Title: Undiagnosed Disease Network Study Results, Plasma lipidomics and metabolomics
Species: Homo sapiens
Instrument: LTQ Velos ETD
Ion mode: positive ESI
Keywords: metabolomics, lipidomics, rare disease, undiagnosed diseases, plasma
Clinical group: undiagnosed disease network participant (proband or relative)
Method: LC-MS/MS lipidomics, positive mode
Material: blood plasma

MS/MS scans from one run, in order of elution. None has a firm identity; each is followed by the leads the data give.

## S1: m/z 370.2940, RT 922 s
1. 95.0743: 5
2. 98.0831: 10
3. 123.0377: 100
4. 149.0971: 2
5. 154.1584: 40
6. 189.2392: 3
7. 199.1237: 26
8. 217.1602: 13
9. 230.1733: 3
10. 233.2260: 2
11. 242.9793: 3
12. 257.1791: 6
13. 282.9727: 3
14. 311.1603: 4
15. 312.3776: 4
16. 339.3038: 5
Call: Best ion formula, uncertain: C21H40NO4+.

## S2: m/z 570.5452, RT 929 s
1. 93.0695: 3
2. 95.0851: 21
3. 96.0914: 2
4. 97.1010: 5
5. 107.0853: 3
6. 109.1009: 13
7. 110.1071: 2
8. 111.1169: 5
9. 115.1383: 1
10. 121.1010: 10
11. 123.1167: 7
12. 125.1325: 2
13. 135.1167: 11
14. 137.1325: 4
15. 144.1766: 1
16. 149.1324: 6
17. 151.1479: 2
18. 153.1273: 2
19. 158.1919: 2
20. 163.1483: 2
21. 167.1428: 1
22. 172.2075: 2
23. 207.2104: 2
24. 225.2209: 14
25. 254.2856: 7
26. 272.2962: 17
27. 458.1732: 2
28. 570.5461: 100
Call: By mass alone: 167.1428 C11H19O+, 163.1483 C12H19+, 153.1273 C10H17O+, 151.1479 C11H19+, 149.1324 C11H17+, 137.1325 C10H17+, 135.1167 C10H15+, 125.1325 C9H17+, 123.1167 C9H15+, 121.1010 C9H13+, 111.1169 C8H15+, 109.1009 C8H13+, 107.0853 C8H11+, 97.1010 C7H13+, 95.0851 C7H11+, 93.0695 C7H9+.

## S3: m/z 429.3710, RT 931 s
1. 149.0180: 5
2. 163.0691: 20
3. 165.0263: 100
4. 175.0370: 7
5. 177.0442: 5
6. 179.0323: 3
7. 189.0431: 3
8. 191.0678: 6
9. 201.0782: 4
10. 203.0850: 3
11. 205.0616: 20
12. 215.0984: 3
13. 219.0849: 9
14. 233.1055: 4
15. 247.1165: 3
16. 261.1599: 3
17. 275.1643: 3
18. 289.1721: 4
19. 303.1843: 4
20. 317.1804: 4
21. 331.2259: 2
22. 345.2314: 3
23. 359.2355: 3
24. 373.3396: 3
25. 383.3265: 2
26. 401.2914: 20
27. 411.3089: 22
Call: Composition C29H49O2+; not identified further. A better scan would help confirm this. Much of the strong signal is not assigned to this ion.

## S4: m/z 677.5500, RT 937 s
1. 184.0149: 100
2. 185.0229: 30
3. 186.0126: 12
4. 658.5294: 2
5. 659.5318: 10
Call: Likely inorganic or metal-containing ion. A better scan would help confirm this. (p = 0.75)

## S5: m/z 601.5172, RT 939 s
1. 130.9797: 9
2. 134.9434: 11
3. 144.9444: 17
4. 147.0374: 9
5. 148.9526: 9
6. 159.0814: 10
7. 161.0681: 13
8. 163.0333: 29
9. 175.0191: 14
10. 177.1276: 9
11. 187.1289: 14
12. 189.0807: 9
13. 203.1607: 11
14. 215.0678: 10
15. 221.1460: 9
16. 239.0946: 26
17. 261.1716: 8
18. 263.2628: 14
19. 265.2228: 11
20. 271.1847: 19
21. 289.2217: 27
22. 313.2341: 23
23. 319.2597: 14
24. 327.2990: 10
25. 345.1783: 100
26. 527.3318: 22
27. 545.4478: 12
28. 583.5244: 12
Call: Composition C39H69O4+; not identified further. A better scan would help confirm this. Much of the strong signal is not assigned to this ion.

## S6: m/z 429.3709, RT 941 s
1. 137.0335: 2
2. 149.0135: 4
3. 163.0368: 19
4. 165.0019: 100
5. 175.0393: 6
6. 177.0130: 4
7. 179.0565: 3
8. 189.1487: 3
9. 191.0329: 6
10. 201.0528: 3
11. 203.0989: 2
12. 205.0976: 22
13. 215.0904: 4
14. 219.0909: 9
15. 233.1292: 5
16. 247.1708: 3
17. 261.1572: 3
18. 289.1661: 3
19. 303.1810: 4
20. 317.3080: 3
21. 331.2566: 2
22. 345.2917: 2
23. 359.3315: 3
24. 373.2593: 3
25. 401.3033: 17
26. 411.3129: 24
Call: Composition C29H49O2+; not identified further. A better scan would help confirm this. Much of the strong signal is not assigned to this ion.

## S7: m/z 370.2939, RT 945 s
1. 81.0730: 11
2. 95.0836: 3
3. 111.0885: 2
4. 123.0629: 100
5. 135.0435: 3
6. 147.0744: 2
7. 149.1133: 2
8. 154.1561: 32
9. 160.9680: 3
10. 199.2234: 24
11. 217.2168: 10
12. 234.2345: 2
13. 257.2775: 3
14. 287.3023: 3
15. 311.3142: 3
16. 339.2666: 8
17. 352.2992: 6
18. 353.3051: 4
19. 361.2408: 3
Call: Best ion formula, uncertain: C21H40NO4+. A better scan would help confirm this. Much of the strong signal is not assigned to this ion.

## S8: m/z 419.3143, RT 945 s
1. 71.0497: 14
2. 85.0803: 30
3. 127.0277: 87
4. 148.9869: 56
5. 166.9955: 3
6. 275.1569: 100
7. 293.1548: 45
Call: Best ion formula, uncertain: C26H43O4+. Much of the strong signal is not assigned to this ion.

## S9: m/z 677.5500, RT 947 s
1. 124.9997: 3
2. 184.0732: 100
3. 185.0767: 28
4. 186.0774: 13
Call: Likely inorganic or metal-containing ion. A better scan would help confirm this. (p = 0.77)

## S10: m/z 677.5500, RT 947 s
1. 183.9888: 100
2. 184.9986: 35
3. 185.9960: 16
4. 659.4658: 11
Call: Likely inorganic or metal-containing ion. A better scan would help confirm this. (p = 0.78)

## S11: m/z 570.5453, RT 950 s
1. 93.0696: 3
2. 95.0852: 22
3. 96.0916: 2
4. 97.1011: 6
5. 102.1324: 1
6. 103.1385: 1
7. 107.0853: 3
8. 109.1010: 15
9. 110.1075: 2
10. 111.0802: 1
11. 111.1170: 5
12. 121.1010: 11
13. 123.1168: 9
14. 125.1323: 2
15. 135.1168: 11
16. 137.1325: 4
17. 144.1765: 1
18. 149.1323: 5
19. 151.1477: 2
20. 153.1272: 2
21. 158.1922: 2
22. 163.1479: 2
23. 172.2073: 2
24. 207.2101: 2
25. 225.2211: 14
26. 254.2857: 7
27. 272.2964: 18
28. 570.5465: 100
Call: By mass alone: 163.1479 C12H19+, 153.1272 C10H17O+, 151.1477 C11H19+, 149.1323 C11H17+, 137.1325 C10H17+, 135.1168 C10H15+, 125.1323 C9H17+, 123.1168 C9H15+, 121.1010 C9H13+, 111.1170 C8H15+, 109.1010 C8H13+, 107.0853 C8H11+, 97.1011 C7H13+, 95.0852 C7H11+, 93.0696 C7H9+.

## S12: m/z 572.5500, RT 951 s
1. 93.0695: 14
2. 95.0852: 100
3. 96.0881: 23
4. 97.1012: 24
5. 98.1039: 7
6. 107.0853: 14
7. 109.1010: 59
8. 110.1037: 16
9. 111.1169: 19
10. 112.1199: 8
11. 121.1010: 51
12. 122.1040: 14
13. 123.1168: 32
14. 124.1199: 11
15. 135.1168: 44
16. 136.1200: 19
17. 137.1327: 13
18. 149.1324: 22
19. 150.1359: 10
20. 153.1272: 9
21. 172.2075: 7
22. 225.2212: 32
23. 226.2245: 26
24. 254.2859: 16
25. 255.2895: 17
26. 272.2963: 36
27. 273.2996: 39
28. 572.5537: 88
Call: By mass alone: 153.1272 C10H17O+, 149.1324 C11H17+, 137.1327 C10H17+, 135.1168 C10H15+, 123.1168 C9H15+, 121.1010 C9H13+, 111.1169 C8H15+, 109.1010 C8H13+, 107.0853 C8H11+, 97.1012 C7H13+, 95.0852 C7H11+, 93.0695 C7H9+.

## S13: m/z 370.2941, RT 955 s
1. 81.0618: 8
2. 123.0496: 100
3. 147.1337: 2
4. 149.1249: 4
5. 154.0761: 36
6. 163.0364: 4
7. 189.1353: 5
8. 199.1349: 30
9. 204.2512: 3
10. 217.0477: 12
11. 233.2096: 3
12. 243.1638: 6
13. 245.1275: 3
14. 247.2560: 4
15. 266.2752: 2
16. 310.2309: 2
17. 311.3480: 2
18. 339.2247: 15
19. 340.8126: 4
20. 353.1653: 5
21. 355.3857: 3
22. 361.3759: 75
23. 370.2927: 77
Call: Best ion formula, uncertain: C21H40NO4+. A better scan would help confirm this. Much of the strong signal is not assigned to this ion.

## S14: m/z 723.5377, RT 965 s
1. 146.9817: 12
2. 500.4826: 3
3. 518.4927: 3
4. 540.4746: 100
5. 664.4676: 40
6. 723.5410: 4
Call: Tentatively the lipid SM 34:2;O2 (C39H77N2O6P, [M+Na]+). (p = 0.55).
Peak assignments: 146.9817 C2H5NaO4P+; 664.4676 C36H68NNaO6P+ (loss of C3H9N); 723.5410 precursor

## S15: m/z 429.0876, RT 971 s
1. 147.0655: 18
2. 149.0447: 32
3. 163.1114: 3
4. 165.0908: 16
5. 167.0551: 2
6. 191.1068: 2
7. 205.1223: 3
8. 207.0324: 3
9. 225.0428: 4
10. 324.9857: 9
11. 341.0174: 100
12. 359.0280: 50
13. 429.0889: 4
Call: Likely siloxane background ion. (p = 0.95)

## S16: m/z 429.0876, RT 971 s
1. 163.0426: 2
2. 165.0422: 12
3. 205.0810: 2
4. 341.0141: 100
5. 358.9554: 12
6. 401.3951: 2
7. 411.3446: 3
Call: Likely siloxane background ion. A better scan would help confirm this. (p = 0.91)

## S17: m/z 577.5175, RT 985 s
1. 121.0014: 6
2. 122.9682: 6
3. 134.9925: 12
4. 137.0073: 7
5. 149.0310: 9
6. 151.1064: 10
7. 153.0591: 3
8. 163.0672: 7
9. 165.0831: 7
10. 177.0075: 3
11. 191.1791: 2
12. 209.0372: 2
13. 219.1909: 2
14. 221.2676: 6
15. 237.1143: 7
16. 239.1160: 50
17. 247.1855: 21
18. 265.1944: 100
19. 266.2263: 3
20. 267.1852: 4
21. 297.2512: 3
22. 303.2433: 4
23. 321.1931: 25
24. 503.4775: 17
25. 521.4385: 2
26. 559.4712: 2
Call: Composition C37H69O4+; not identified further. A better scan would help confirm this.

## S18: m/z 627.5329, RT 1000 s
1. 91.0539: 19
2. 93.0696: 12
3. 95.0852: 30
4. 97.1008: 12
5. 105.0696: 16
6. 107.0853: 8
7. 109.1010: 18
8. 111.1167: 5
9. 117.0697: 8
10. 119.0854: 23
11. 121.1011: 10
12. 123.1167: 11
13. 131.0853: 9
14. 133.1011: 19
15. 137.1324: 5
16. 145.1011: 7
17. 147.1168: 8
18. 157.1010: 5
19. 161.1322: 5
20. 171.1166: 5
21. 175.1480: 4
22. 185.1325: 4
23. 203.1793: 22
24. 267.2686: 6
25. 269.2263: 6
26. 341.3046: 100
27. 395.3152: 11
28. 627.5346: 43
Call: Best ion formula, uncertain: C41H71O4+.
Peak assignments: 91.0539 C7H7+; 93.0696 C7H9+; 95.0852 C7H11+; 97.1008 C7H13+; 105.0696 C8H9+; 107.0853 C8H11+; 109.1010 C8H13+; 111.1167 C8H15+; 117.0697 C9H9+; 119.0854 C9H11+; 121.1011 C9H13+; 123.1167 C9H15+; 131.0853 C10H11+; 133.1011 C10H13+; 137.1324 C10H17+; 145.1011 C11H13+; 147.1168 C11H15+; 157.1010 C12H13+; 161.1322 C12H17+; 171.1166 C13H15+; 175.1480 C13H19+; 203.1793 C15H23+; 267.2686 C18H35O+; 269.2263 C20H29+; 341.3046 C21H41O3+; 395.3152 C24H43O4+; 627.5346 precursor

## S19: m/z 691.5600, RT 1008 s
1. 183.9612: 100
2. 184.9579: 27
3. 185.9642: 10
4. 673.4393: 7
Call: Likely inorganic or metal-containing ion. A better scan would help confirm this. (p = 0.78)
